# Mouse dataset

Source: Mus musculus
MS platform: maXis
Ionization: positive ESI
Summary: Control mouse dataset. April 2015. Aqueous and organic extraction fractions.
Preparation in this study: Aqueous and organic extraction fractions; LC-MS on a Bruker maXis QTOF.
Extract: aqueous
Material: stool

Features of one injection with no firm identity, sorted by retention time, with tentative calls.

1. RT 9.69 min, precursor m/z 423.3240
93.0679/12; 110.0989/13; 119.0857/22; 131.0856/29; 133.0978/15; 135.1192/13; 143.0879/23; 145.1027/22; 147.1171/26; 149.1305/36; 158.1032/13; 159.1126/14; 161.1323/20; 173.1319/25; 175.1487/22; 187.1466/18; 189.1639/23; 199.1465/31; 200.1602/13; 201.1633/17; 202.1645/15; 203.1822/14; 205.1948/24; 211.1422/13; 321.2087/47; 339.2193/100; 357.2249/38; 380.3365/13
Small ions: 173.1319 C13H17+, 161.1323 C12H17+, 131.0856 C10H11+, 119.0857 C9H11+.

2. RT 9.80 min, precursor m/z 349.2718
95.0842/7 [C7H11+]; 100.0774/7; 105.0674/7; 109.0654/9; 109.1001/7 [C8H13+]; 123.0795/18 [C8H11O+]; 135.0780/7; 147.0429/7 [C9H7O2+]; 147.1202/7; 153.0200/7; 177.1667/7; 179.1413/100 [C12H19O+]; 179.9698/9; 180.1452/18; 181.1492/8; 184.9376/7; 210.1445/8; 227.0311/7; 240.1859/7; 255.1334/7; 256.0115/8; 259.1417/7; 267.1025/13; 277.0986/7; 293.2065/12; 333.3126/10; 335.3322/8; 349.2708/31 [precursor]
Tentative composition C22H37O3+. Confidence 0.84.
Ranked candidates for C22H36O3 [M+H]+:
  CCCC=Cc1oc(CCCCCCCCCCC(=O)O)c(C)c1C (0.13)
  12,15-Epoxy-13,14-dimethyleicosa-10,12,14-trienoic acid, CCCCCc1oc(C=CCCCCCCCCC(=O)O)c(C)c1C (0.09)
  C=C(C)CC=CC1OC(C)(CC(=C)C(C)CC=CC(O)CO)CC1C (in silico) (0.04)
  something else (0.74)

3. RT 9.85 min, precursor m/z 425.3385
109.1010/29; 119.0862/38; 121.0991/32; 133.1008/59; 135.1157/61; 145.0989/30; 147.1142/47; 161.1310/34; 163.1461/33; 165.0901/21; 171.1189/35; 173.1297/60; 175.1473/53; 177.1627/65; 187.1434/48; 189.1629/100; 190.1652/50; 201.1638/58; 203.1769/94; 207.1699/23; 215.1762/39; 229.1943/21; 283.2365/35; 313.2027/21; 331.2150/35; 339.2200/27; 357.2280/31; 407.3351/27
Tentative composition C29H45O2+. Some main peaks are unassigned, so the spectrum may be mixed.

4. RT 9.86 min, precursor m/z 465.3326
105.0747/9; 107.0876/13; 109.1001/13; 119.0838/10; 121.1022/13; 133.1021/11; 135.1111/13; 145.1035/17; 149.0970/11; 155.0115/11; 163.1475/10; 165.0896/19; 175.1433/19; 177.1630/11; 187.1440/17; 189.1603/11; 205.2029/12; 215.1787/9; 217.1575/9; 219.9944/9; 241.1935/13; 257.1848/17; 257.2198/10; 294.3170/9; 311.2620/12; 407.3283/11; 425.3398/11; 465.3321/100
Composition C29H46NaO3+; not identified further. Another ion of the same compound would help confirm this.

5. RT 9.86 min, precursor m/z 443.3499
107.0875/33; 109.1008/16 [C8H13+]; 119.0844/25 [C9H11+]; 121.1000/43 [C9H13+]; 131.0839/16; 133.0996/43 [C10H13+]; 135.1155/28 [C10H15+]; 147.1148/34; 149.1325/17 [C11H17+]; 159.1154/29 [C12H15+]; 161.1315/29 [C12H17+]; 163.1482/18 [C12H19+]; 173.1304/25; 175.1471/47 [C13H19+]; 177.1626/72 [C13H21+]; 187.1474/16 [C14H19+]; 189.1618/100; 190.1680/26; 191.1777/18 [C14H23+]; 201.1638/21 [C15H21+]; 203.1775/21 [C15H23+]; 215.1779/15 [C16H23+]; 217.1584/21 [C15H21O+]; 219.1776/16; 231.1724/19 [C16H23O+]; 311.2737/15; 397.3457/30 [C28H45O+ (CH2O2 lost)]; 425.3378/16 [C29H45O2+ (H2O lost)]
Composition C29H47O3+; not identified further. Confidence 0.99.
Ranked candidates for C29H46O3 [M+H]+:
  CC(=O)C1CCC2(C=O)CCC3(C)C(CCC4C5(C)CCC(O)C(C)(C)C5CCC43C)C12 (0.18)
  C=C(C)C1CCC2(C(=O)O)CCC3C(CCC4C3(C)CCC3C(C)(C)C(O)CCC34C)C12 (0.08)
  something else (0.74)

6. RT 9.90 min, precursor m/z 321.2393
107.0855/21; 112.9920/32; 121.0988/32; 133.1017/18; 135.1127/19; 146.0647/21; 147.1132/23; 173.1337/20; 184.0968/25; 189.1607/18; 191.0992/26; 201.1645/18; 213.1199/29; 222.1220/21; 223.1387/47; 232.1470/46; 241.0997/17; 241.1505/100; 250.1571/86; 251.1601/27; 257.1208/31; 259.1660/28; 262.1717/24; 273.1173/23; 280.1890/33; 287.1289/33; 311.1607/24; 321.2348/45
Small ions: 107.0855 C8H11+.

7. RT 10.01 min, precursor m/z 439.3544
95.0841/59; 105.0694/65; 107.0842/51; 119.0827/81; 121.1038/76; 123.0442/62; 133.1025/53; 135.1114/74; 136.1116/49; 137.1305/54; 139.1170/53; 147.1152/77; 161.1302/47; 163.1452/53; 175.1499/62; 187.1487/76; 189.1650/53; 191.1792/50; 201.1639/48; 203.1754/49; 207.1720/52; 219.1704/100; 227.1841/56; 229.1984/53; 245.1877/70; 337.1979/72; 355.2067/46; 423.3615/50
Composition C30H47O2+; not identified further. Some main peaks are unassigned, so the spectrum may be mixed.

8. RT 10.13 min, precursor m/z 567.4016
95.0841/12 [C7H11+]; 107.0819/13; 111.0812/14; 119.0842/14 [C9H11+]; 121.1001/13 [C9H13+]; 127.0373/16; 133.1004/13 [C10H13+]; 135.1161/19 [C10H15+]; 145.0491/19 [C6H9O4+]; 147.1154/21 [C11H15+]; 149.1304/18; 161.1336/17; 163.1460/17; 173.1321/15 [C13H17+]; 177.1616/32; 187.1460/21; 189.1639/43 [C14H21+]; 201.1634/63 [C15H21+]; 203.1769/36; 215.1777/20 [C16H23+]; 217.1934/21 [C16H25+]; 229.1914/17; 241.1999/13; 257.2236/12; 269.2267/23; 423.3603/100 [C30H47O+]; 424.3618/38; 425.3783/13
Tentative composition C36H55O5+. Confidence 0.88.
Ranked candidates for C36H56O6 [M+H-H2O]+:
  CC1=C(O)C(=O)CC(OC2CC(C)(C)CC3C4=CCC5C6(C)CCC(O)C(C)(CO)C6CCC5(C)C4(C)CCC23C)O1 (0.14)
  something else (0.86)
